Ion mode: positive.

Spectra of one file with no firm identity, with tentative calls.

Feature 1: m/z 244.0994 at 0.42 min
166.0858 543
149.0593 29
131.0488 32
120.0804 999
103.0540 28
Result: By mass alone: 120.0804 C8H10N+. Often a marker: 120.0804 (phenylalanine immonium); isomers are possible. Ranked ion formulas (unconfirmed): C11H18NO3S+, score 0.43.

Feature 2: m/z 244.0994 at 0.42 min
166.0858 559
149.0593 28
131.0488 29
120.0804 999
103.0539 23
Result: By mass alone: 120.0804 C8H10N+. Often a marker: 120.0804 (phenylalanine immonium); isomers are possible. Ranked ion formulas (unconfirmed): C11H18NO3S+, score 0.43.

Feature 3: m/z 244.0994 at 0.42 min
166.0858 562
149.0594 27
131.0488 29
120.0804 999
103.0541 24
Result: By mass alone: 120.0804 C8H10N+. Often a marker: 120.0804 (phenylalanine immonium); isomers are possible. Ranked ion formulas (unconfirmed): C11H18NO3S+, score 0.43.

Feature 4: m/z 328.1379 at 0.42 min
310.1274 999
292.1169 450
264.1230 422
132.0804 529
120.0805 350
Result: Neutral losses: H2O to 310.1274, 2 H2O to 292.1169, CH2O2 + H2O to 264.1230. Fragment formulas: 264.1230 C14H18NO4+, 132.0804 C9H10N+, 120.0805 C8H10N+. Ion C15H22NO7+, likely [M+H]+ of C15H21NO7; structure open.

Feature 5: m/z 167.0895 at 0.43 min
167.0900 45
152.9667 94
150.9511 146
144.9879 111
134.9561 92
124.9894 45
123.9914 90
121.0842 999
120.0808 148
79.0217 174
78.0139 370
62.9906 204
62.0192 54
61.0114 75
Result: Neutral losses: CH2O2 to 121.0842. The ion is C9H12NO2+. The selected precursor is its M+1 isotope peak.

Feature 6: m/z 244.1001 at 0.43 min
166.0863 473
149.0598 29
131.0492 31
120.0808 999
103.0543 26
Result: Ranked ion formulas (unconfirmed): C11H18NO3S+, score 0.89. Top candidate: [M+H]+ of C11H17NO3S. If C11H18NO3S+: assigned ions: 166.0863 C9H12NO2+, 120.0808 C8H10N+.

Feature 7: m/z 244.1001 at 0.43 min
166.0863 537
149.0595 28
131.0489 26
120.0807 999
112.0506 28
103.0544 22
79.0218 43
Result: Ranked ion formulas (unconfirmed): C11H18NO3S+, score 0.86. Top candidate: [M+H]+ of C11H17NO3S. If C11H18NO3S+: assigned ions: 166.0863 C9H12NO2+, 120.0807 C8H10N+, 79.0218 C2H7OS+.

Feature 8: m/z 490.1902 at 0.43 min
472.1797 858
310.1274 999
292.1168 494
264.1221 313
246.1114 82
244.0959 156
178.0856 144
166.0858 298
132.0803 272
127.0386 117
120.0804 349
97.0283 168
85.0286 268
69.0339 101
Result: Neutral losses: H2O to 472.1797, C6H12O6 to 310.1274, C12H20O10 to 166.0858. Fragment formulas: 264.1221 C14H18NO4+, 166.0858 C9H12NO2+, 132.0803 C9H10N+, 120.0804 C8H10N+. Ion C21H32NO12+, likely [M+H]+ of C21H31NO12; structure open.

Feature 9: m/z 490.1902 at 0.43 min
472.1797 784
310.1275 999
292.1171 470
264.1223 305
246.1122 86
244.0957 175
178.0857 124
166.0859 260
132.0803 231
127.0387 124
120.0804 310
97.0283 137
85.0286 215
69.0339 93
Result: Neutral losses: H2O to 472.1797, C6H12O6 to 310.1275, C12H20O10 to 166.0859. Fragment formulas: 292.1171 C15H18NO5+, 264.1223 C14H18NO4+, 120.0804 C8H10N+. Ion C21H32NO12+, likely [M+H]+ of C21H31NO12; structure open.
Ranked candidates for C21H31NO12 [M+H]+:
O=C(O)C(Cc1ccccc1)NCC1(O)OCC(O)C(OC2OC(CO)C(O)C(O)C2O)C1O: 19%
O=C(O)C(Cc1ccccc1)NCC1(O)OC(CO)C(OC2OC(CO)C(O)C(O)C2O)C1O (in silico): 5%
not listed: 76%

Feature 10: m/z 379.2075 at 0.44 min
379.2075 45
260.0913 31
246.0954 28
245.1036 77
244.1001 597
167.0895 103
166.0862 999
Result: Ion C16H31N2O8+, likely [M+H]+ of C16H30N2O8; structure open. Likely class: Carboxylic acids and derivatives. This scan alone may not settle the call.
Ranked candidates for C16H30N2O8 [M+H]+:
CC(C)C(NC(=O)C(NCC(=O)C(O)C(O)C(O)CO)C(C)C)C(=O)O (in silico): 14%
CC(C)C(NC(=O)C(NCC1(O)OCC(O)C(O)C1O)C(C)C)C(=O)O (in silico): 4%
not listed: 82%

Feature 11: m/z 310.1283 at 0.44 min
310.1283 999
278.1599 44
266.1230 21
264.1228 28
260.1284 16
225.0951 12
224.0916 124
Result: Neutral losses: CH2O2 to 264.1228. Assigned ions: 264.1228 C14H18NO4+, 224.0916 C11H14NO4+. Best ion formula, uncertain: C15H20NO6+.

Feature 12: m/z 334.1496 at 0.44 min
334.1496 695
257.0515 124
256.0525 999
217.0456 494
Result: The ion is C14H24NO8+. This scan alone may not settle the call. Much of the strong signal is not assigned to this ion.

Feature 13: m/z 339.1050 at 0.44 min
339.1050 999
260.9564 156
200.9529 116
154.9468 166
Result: The ion is C14H20NaO8+. Another ion of the same compound would help confirm this.

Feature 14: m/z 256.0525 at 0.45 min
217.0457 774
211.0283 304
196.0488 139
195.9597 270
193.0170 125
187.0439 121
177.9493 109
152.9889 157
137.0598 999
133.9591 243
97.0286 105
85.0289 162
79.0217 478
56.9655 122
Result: No annotation.

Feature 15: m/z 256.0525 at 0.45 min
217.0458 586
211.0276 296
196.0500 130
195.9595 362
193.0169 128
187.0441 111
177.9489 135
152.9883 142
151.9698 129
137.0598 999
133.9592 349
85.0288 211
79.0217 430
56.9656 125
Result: Unknown.

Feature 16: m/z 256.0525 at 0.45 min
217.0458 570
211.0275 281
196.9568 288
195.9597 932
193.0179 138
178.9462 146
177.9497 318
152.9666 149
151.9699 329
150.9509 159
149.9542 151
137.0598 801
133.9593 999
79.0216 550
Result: Unassigned.

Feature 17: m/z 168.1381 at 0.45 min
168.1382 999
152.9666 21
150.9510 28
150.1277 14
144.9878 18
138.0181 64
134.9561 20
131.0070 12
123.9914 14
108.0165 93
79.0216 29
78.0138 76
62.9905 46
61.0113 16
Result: Neutral losses: H2O to 150.1277. Best ion formula, uncertain: C10H18NO+.

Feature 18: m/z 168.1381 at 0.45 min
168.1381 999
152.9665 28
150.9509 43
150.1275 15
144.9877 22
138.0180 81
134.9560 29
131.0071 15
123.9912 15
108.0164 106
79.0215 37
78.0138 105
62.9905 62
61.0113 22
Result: Neutral losses: H2O to 150.1275. Best ion formula, uncertain: C10H18NO+.

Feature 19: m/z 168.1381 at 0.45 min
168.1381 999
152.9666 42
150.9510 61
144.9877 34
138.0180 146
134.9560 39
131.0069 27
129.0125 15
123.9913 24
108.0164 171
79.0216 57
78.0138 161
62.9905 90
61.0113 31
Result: Best ion formula, uncertain: C10H18NO+.

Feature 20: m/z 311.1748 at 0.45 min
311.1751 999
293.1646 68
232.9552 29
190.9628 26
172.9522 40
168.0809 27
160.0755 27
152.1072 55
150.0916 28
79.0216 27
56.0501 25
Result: Neutral losses: H2O to 293.1646. Fragment formulas: 293.1646 C19H21N2O+, 152.1072 C9H14NO+, 150.0916 C9H12NO+. Best ion formula, uncertain: C19H23N2O2+.
Ranked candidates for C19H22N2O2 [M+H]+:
CC1OC2CC13CCCN1CCC4(C(=O)c5ccccc5N24)C13: 8%
O=C1c2ccccc2N2C3CC4(CCCN5CCC12C54)CCO3: 8%
CCC12CCCN3CCC4(C(=O)c5ccccc5N4C(=O)C1)C32: 7%
not listed: 77%

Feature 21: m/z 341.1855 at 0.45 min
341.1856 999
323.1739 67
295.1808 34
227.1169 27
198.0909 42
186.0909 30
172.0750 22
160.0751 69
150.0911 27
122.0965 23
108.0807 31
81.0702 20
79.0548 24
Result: Neutral losses: CH2O2 to 295.1808. Fragments: 198.0909 C13H12NO+, 160.0751 C10H10NO+. [M+H]+ of C20H24N2O3; a weak lead is 3-hydroxyquinidine, C=CC1(O)CN2CCC1CC2C(O)c1ccnc2ccc(OC)cc12 or something close to it. Likely class: Quinolines and derivatives.
Ranked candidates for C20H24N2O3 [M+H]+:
3-hydroxyquinidine, C=CC1(O)CN2CCC1CC2C(O)c1ccnc2ccc(OC)cc12: 34%
C=CC1C2CCN(C1O)C(C(O)c1ccnc3ccc(OC)cc13)C2: 5%
not listed: 61%

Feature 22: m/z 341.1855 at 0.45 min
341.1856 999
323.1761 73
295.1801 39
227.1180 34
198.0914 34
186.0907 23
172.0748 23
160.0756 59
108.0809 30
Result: Neutral losses: H2O to 323.1761, CH2O2 to 295.1801. Assigned ions: 323.1761 C20H23N2O2+, 295.1801 C19H23N2O+, 160.0756 C10H10NO+. [M+H]+ of C20H24N2O3; a weak lead is 3-hydroxyquinidine, C=CC1(O)CN2CCC1CC2C(O)c1ccnc2ccc(OC)cc12 or something close to it. Likely class: Quinolines and derivatives.
Ranked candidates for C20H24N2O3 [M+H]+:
3-hydroxyquinidine, C=CC1(O)CN2CCC1CC2C(O)c1ccnc2ccc(OC)cc12: 34%
C=CC1C2CCN(C1O)C(C(O)c1ccnc3ccc(OC)cc13)C2: 5%
not listed: 61%

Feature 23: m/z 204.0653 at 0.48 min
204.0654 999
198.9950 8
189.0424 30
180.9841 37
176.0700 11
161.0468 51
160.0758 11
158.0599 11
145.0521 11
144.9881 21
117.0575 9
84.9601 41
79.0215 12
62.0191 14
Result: Neutral losses: CO to 176.0700, CO2 to 160.0758, CH2O2 to 158.0599. The ion is C11H10NO3+. May be an in-source fragment.

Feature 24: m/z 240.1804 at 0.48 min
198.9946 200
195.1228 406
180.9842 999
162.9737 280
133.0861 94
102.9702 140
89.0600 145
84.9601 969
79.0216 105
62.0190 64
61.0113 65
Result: Neutral losses: C2H7N to 195.1228. Best ion formula, uncertain: C10H26NO5+. The call may need more than this one scan. Much of the strong signal is not assigned to this ion.

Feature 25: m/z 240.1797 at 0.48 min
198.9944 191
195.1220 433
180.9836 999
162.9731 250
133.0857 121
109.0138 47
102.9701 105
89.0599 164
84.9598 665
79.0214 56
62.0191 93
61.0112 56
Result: Neutral losses: C2H7N to 195.1220.

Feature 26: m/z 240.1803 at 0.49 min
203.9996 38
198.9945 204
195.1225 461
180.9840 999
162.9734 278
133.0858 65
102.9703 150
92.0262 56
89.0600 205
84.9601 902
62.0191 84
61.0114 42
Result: Neutral losses: C2H7N to 195.1225. Best ion formula, uncertain: C10H26NO5+. The call may need more than this one scan. Much of the strong signal is not assigned to this ion.

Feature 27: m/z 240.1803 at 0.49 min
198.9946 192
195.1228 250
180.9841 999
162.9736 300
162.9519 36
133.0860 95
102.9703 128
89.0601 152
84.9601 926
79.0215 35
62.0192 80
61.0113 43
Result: Neutral losses: C2H7N to 195.1228. Best ion formula, uncertain: C10H26NO5+. The call may need more than this one scan. Much of the strong signal is not assigned to this ion.

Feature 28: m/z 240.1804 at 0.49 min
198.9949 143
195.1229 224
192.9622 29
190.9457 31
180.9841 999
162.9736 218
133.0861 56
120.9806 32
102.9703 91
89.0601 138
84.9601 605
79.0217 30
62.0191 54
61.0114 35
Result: Neutral losses: C2H7N to 195.1229. Best ion formula, uncertain: C10H26NO5+. The call may need more than this one scan. Much of the strong signal is not assigned to this ion.

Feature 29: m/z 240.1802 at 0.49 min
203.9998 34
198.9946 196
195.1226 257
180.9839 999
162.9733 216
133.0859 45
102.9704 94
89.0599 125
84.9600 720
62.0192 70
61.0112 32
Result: Neutral losses: C2H7N to 195.1226. Best ion formula, uncertain: C10H26NO5+. The call may need more than this one scan. Much of the strong signal is not assigned to this ion.
